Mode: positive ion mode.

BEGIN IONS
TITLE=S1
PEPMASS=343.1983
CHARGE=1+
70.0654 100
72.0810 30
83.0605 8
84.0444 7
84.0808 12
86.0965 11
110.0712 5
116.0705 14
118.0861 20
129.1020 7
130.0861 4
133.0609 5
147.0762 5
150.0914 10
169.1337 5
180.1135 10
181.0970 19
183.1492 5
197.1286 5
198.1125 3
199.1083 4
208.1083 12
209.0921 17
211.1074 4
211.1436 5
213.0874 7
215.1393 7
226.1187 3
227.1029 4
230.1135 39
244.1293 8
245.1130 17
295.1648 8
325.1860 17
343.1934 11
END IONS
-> Tentative composition C15H27N4O5+. This scan alone may not settle the call. (p = 0.68). tR 0.5 min.
Assigned peaks: 343.1934 C15H27N4O5+ precursor | 325.1860 C15H25N4O4+ loss of H2O | 245.1130 C10H17N2O5+ loss of C5H10N2 | 244.1293 C10H18N3O4+ loss of C5H9NO | 230.1135 C9H16N3O4+ loss of C6H11NO | 215.1393 C10H19N2O3+ loss of C5H8N2O2 | 213.0874 C9H13N2O4+ loss of C6H14N2O | 211.1436 C11H19N2O2+ loss of C4H8N2O3 | 209.0921 C10H13N2O3+ loss of C5H14N2O2 | 208.1083 C10H14N3O2+ loss of C5H13NO3 | 197.1286 C10H17N2O2+ loss of C5H10N2O3 | 183.1492 C10H19N2O+ loss of C5H8N2O4 | 181.0970 C9H13N2O2+ loss of C6H14N2O3 | 180.1135 C9H14N3O+ loss of C6H13NO4 | 169.1337 C9H17N2O+ loss of C6H10N2O4 | 150.0914 C9H12NO+ loss of C6H15N3O4 | 147.0762 C5H11N2O3+ loss of C10H16N2O2 | 133.0609 C4H9N2O3+ | 130.0861 C6H12NO2+ | 129.1020 C6H13N2O+ | 118.0861 C5H12NO2+ | 116.0705 C5H10NO2+ | 110.0712 C5H8N3+ | 86.0965 C5H12N+ | 84.0808 C5H10N+ | 84.0444 C4H6NO+ | 83.0605 C4H7N2+ | 72.0810 C4H10N+ | 70.0654 C4H8N+

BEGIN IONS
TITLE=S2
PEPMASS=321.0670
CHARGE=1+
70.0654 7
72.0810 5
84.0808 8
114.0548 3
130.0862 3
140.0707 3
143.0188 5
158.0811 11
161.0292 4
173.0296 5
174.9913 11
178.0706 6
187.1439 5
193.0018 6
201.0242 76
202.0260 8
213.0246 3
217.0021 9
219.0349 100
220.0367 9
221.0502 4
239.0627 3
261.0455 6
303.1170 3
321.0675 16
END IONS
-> Small ions: 84.0808 C5H10N+, 70.0654 C4H8N+. Formula: undetermined. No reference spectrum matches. tR 0.4 min.

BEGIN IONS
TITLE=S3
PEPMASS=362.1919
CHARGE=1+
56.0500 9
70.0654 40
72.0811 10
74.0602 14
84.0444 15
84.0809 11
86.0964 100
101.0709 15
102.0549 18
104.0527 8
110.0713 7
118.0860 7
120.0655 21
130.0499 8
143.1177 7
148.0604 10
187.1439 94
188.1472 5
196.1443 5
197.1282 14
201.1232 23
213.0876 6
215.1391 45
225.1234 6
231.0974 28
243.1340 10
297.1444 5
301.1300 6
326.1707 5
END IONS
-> Tentatively Leu-Thr-Glu, CC(C)CC(N)C(=O)NC(C(=O)NC(CCC(=O)O)C(=O)O)C(C)O or a related isomer (C15H27N3O7, [M+H]+). (p = 0.51). tR 0.6 min.
Assigned peaks: 326.1707 C15H24N3O5+ loss of 2 H2O | 297.1444 C14H21N2O5+ loss of CH7NO2 | 243.1340 C11H19N2O4+ loss of C4H9NO3 | 231.0974 C9H15N2O5+ loss of C6H13NO2 | 225.1234 C11H17N2O3+ loss of C4H11NO4 | 215.1391 C10H19N2O3+ loss of C5H9NO4 | 213.0876 C9H13N2O4+ loss of C6H15NO3 | 201.1232 C9H17N2O3+ loss of C6H11NO4 | 197.1282 C10H17N2O2+ loss of C5H11NO5 | 196.1443 C10H18N3O+ loss of C5H10O6 | 187.1439 C9H19N2O2+ loss of C6H9NO5 | 148.0604 C5H10NO4+ | 143.1177 C7H15N2O+ | 130.0499 C5H8NO3+ | 120.0655 C4H10NO3+ | 118.0860 C5H12NO2+ | 110.0713 C5H8N3+ | 102.0549 C4H8NO2+ | 101.0709 C4H9N2O+ | 86.0964 C5H12N+ | 84.0809 C5H10N+ | 84.0444 C4H6NO+ | 74.0602 C3H8NO+ | 72.0811 C4H10N+ | 70.0654 C4H8N+ | 56.0500 C3H6N+
Ranked candidates for C15H27N3O7 [M+H]+: Leu-Glu-Thr, CC(C)CC(N)C(=O)NC(CCC(=O)O)C(=O)NC(C(=O)O)C(C)O (0.09) | Ile-Glu-Thr, CCC(C)C(N)C(=O)NC(CCC(=O)O)C(=O)NC(C(=O)O)C(C)O (0.05) | Leu-Thr-Glu, CC(C)CC(N)C(=O)NC(C(=O)NC(CCC(=O)O)C(=O)O)C(C)O (0.04) | not listed (0.82)

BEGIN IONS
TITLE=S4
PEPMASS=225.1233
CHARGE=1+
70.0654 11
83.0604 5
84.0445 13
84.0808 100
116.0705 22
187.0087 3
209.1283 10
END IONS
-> Tentative composition C11H17N2O3+. (p = 0.53). tR 0.4 min.
Assigned peaks: 116.0705 C5H10NO2+ loss of C6H7NO | 84.0808 C5H10N+ loss of C6H7NO3 | 84.0445 C4H6NO+ loss of C7H11NO2 | 83.0604 C4H7N2+ loss of C7H10O3 | 70.0654 C4H8N+ loss of C7H9NO3

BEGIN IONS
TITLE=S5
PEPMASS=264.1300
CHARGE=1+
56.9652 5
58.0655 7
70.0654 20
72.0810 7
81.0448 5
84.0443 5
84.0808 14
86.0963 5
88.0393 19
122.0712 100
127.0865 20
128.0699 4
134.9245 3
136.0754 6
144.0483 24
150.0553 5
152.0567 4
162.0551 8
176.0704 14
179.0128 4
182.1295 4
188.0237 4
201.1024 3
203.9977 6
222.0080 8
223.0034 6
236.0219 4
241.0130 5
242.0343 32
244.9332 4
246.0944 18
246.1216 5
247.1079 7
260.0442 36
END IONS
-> Small ions: 136.0754 C8H10NO+, 127.0865 C6H11N2O+, 122.0712 C6H8N3+, 88.0393 C3H6NO2+, 86.0963 C5H12N+, 84.0808 C5H10N+, 58.0655 C3H8N+. Formula: undetermined. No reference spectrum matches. tR 0.7 min.

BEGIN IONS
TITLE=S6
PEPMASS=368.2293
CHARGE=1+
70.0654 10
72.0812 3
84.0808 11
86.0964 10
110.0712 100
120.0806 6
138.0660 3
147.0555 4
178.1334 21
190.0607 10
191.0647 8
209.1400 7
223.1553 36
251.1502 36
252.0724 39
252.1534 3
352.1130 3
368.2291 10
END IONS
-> Ion C17H30N5O4+, likely [M+H]+ of C17H29N5O4; structure open. (p = 0.92). tR 0.7 min.
Assigned peaks: 368.2291 C17H30N5O4+ precursor | 251.1502 C12H19N4O2+ loss of C5H11NO2 | 223.1553 C11H19N4O+ loss of C6H11NO3 | 209.1400 C10H17N4O+ loss of C7H13NO3 | 190.0607 C9H8N3O2+ loss of C8H22N2O2 | 178.1334 C10H16N3+ loss of C7H14N2O4 | 120.0806 C8H10N+ | 110.0712 C5H8N3+ | 86.0964 C5H12N+ | 84.0808 C5H10N+ | 70.0654 C4H8N+
Ranked candidates for C17H29N5O4 [M+H]+: CCC(C)C(NC(=O)C(N)Cc1cnc[nH]1)C(=O)NC(C(=O)O)C(C)C (0.08) | CC(C)CC(NC(=O)C(N)Cc1cnc[nH]1)C(=O)NC(C(=O)O)C(C)C (0.05) | not listed (0.87)

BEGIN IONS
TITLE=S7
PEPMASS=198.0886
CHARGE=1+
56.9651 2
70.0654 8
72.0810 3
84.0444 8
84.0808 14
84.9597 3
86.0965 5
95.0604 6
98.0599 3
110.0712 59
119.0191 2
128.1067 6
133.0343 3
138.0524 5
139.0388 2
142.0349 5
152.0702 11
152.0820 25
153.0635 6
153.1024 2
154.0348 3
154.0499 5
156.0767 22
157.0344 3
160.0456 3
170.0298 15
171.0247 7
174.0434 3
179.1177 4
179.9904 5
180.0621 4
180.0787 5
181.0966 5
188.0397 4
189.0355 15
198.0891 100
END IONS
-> Composition C8H17KNO2+; not identified further. Another ion of the same compound would help confirm this. tR 0.3 min.

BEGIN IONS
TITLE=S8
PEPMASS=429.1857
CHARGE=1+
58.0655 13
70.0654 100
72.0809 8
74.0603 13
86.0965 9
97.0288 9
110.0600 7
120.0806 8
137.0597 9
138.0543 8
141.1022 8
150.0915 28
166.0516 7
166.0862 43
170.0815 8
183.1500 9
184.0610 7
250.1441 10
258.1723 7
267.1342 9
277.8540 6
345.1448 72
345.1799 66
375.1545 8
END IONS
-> Tentative formulas, best first: C19H29N2O9+, score 0.57. Under C19H29N2O9+: assigned ions: 375.1545 C19H23N2O6+, 345.1448 C18H21N2O5+, 267.1342 C13H19N2O4+, 250.1441 C14H20NO3+, 184.0610 C8H10NO4+, 183.1500 C10H19N2O+, 170.0815 C8H12NO3+, 166.0862 C9H12NO2+, 150.0915 C9H12NO+, 141.1022 C7H13N2O+, 138.0543 C7H8NO2+, 137.0597 C8H9O2+, 120.0806 C8H10N+, 110.0600 C6H8NO+, 97.0288 C5H5O2+, 86.0965 C5H12N+, 74.0603 C3H8NO+, 72.0809 C4H10N+, 70.0654 C4H8N+, 58.0655 C3H8N+. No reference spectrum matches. tR 0.9 min.

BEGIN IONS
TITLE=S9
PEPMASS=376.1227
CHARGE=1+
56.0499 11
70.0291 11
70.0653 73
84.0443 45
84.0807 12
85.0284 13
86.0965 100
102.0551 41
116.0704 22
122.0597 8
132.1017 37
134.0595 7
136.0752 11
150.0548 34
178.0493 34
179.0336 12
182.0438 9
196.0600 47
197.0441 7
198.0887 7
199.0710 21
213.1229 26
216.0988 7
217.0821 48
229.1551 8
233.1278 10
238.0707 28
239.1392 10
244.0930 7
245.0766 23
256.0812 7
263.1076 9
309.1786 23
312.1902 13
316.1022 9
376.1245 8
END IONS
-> Ion C15H22NO10+, likely [M+H]+ of C15H21NO10; structure open. (p = 0.79). tR 0.9 min.
Assigned peaks: 376.1245 C15H22NO10+ precursor | 316.1022 C13H18NO8+ loss of C2H4O2 | 256.0812 C11H14NO6+ loss of C4H8O4 | 238.0707 C11H12NO5+ loss of C4H10O5 | 197.0441 C9H9O5+ loss of C6H13NO5 | 196.0600 C9H10NO4+ loss of C6H12O6 | 182.0438 C8H8NO4+ loss of C7H14O6 | 179.0336 C9H7O4+ loss of C6H15NO6 | 178.0493 C9H8NO3+ loss of C6H14O7 | 150.0548 C8H8NO2+ | 136.0752 C8H10NO+ | 134.0595 C8H8NO+ | 132.1017 C6H14NO2+ | 122.0597 C7H8NO+ | 116.0704 C5H10NO2+ | 102.0551 C4H8NO2+ | 86.0965 C5H12N+ | 85.0284 C4H5O2+ | 84.0807 C5H10N+ | 84.0443 C4H6NO+ | 70.0653 C4H8N+ | 70.0291 C3H4NO+ | 56.0499 C3H6N+

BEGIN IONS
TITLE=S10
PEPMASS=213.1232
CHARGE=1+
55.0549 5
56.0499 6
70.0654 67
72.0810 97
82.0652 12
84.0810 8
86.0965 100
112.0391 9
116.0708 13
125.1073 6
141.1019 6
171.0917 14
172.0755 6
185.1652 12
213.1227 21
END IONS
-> Tentatively Pro-Pro, O=C(O)C1CCCN1C(=O)C1CCCN1 or a related isomer (C10H16N2O3, [M+H]+). (p = 0.61). tR 0.8 min.
Assigned peaks: 213.1227 C10H17N2O3+ precursor | 141.1019 C7H13N2O+ loss of C3H4O2 | 125.1073 C7H13N2+ loss of C3H4O3 | 116.0708 C5H10NO2+ loss of C5H7NO | 112.0391 C5H6NO2+ loss of C5H11NO | 86.0965 C5H12N+ loss of C5H5NO3 | 84.0810 C5H10N+ loss of C5H7NO3 | 82.0652 C5H8N+ loss of C5H9NO3 | 72.0810 C4H10N+ loss of C6H7NO3 | 70.0654 C4H8N+ loss of C6H9NO3 | 56.0499 C3H6N+ loss of C7H11NO3 | 55.0549 C4H7+ loss of C6H10N2O3
Ranked candidates for C10H16N2O3 [M+H]+: Pro-Pro, O=C(O)C1CCCN1C(=O)C1CCCN1 (0.61) | not listed (0.39)

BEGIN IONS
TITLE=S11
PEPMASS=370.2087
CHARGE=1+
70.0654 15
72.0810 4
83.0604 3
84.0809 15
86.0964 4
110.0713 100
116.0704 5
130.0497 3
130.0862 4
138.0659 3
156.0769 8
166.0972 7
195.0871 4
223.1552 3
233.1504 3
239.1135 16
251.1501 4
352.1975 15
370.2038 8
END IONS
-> Ion C16H28N5O5+, likely [M+H]+ of C16H27N5O5; structure open. (p = 0.74). tR 0.5 min.
Assigned peaks: 352.1975 C16H26N5O4+ loss of H2O | 239.1135 C10H15N4O3+ loss of C6H13NO2 | 166.0972 C8H12N3O+ | 156.0769 C6H10N3O2+ | 116.0704 C5H10NO2+ | 110.0713 C5H8N3+ | 84.0809 C5H10N+ | 72.0810 C4H10N+ | 70.0654 C4H8N+

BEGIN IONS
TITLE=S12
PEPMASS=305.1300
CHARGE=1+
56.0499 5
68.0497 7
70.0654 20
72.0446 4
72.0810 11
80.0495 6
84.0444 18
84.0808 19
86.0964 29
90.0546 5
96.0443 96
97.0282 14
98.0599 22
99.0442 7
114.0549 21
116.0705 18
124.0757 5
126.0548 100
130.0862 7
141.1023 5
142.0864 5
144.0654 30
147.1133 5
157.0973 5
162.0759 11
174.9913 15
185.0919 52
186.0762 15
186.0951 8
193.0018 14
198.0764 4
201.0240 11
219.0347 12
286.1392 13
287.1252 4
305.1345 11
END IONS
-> Small ions: 162.0759 C6H12NO4+, 147.1133 C6H15N2O2+, 130.0862 C6H12NO2+, 126.0548 C6H8NO2+, 124.0757 C7H10NO+, 116.0705 C5H10NO2+, 114.0549 C5H8NO2+, 99.0442 C5H7O2+, 98.0599 C5H8NO+, 97.0282 C5H5O2+, 96.0443 C5H6NO+, 86.0964 C5H12N+, 84.0808 C5H10N+, 84.0444 C4H6NO+, 80.0495 C5H6N+, 72.0810 C4H10N+, 70.0654 C4H8N+, 68.0497 C4H6N+. Commonly read as 86.0964 (leucine or isoleucine immonium), 84.0808 (lysine or pipecolate immonium), 84.0444 (glutamate or glutamine fragment), though other structures fit. Formula: undetermined. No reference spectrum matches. tR 0.4 min.

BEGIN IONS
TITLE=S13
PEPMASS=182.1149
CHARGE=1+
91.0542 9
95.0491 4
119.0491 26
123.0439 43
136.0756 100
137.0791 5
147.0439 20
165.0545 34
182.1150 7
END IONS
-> Tentative composition C8H17NNaO2+. Much of the strong signal is not assigned to this ion. tR 0.3 min.

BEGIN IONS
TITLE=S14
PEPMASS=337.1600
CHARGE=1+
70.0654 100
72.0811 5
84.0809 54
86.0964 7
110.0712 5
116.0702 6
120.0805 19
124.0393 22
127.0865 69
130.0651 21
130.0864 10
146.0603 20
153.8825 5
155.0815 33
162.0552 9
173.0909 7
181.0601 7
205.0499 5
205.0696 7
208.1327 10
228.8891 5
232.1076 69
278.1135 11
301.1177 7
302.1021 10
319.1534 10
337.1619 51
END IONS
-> Small ions: 155.0815 C7H11N2O2+, 130.0864 C6H12NO2+, 130.0651 C9H8N+, 127.0865 C6H11N2O+, 124.0393 C6H6NO2+, 120.0805 C8H10N+, 116.0702 C5H10NO2+, 86.0964 C5H12N+, 84.0809 C5H10N+, 70.0654 C4H8N+. Commonly read as 130.0651 (indole methylene), 120.0805 (phenylalanine immonium), 84.0809 (lysine or pipecolate immonium), though other structures fit. Formula: undetermined. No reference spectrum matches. tR 0.7 min.

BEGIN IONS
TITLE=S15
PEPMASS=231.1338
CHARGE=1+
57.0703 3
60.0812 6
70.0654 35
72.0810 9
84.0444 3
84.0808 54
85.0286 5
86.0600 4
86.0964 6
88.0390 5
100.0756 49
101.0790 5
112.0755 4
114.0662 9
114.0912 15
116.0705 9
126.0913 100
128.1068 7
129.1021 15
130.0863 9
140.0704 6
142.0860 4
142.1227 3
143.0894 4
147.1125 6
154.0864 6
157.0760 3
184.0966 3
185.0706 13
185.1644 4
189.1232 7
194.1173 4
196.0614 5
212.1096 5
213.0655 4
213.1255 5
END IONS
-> [M+H]+ of C10H18N2O4, probably N,N'-Diacetyl-lysine, CC(=O)NCCCCC(NC(C)=O)C(=O)O. Class: Carboxylic acids and derivatives. (p = 0.72). tR 0.5 min.
Assigned peaks: 189.1232 C8H17N2O3+ loss of C2H2O | 154.0864 C8H12NO2+ loss of C2H7NO2 | 147.1125 C6H15N2O2+ loss of C4H4O2 | 140.0704 C7H10NO2+ loss of C3H9NO2 | 130.0863 C6H12NO2+ loss of C4H7NO2 | 129.1021 C6H13N2O+ loss of C4H6O3 | 128.1068 C7H14NO+ loss of C3H5NO3 | 126.0913 C7H12NO+ loss of C3H7NO3 | 116.0705 C5H10NO2+ loss of C5H9NO2 | 114.0912 C6H12NO+ (piece *CCCCNC(C)=O) | 100.0756 C5H10NO+ (piece *CCCNC(C)=O) | 88.0390 C3H6NO2+ loss of C7H13NO2 | 86.0964 C5H12N+ loss of C5H7NO4 | 85.0286 C4H5O2+ loss of C6H14N2O2 | 84.0808 C5H10N+ loss of C5H9NO4 | 72.0810 C4H10N+ loss of C6H9NO4 | 70.0654 C4H8N+ loss of C6H11NO4 | 60.0812 C3H10N+ loss of C7H9NO4
Ranked candidates for C10H18N2O4 [M+H]+: N,N'-Diacetyl-lysine, CC(=O)NCCCCC(NC(C)=O)C(=O)O (0.72) | not listed (0.28)

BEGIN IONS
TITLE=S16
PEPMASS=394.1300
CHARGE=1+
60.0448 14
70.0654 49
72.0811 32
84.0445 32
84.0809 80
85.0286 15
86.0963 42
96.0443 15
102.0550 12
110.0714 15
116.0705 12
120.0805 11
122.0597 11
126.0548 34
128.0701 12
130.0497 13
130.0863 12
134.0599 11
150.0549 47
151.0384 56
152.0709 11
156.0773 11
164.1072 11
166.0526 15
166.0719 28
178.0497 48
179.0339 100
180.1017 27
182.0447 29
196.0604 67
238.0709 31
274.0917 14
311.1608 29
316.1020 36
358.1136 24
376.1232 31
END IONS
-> Small ions: 166.0719 C6H8N5O+, 164.1072 C10H14NO+, 152.0709 C8H10NO2+, 130.0863 C6H12NO2+, 130.0497 C5H8NO3+, 126.0548 C6H8NO2+, 122.0597 C7H8NO+, 120.0805 C8H10N+, 116.0705 C5H10NO2+, 110.0714 C5H8N3+, 102.0550 C4H8NO2+, 96.0443 C5H6NO+, 86.0963 C5H12N+, 85.0286 C4H5O2+, 84.0809 C5H10N+, 84.0445 C4H6NO+, 72.0811 C4H10N+, 70.0654 C4H8N+, 60.0448 C2H6NO+. Commonly read as 86.0963 (leucine or isoleucine immonium), 84.0809 (lysine or pipecolate immonium), 84.0445 (glutamate or glutamine fragment), though other structures fit. Tentative formulas, best first: C13H25NNaO11+, score 0.15. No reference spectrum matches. tR 0.4 min.

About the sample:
Species: Homo sapiens
Mass spectrometer: Q Exactive
Preparation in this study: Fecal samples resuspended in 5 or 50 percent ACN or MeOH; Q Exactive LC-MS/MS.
Sample: extract: 5% acetonitrile; material: feces
Data set: Fecal characterization test dataset
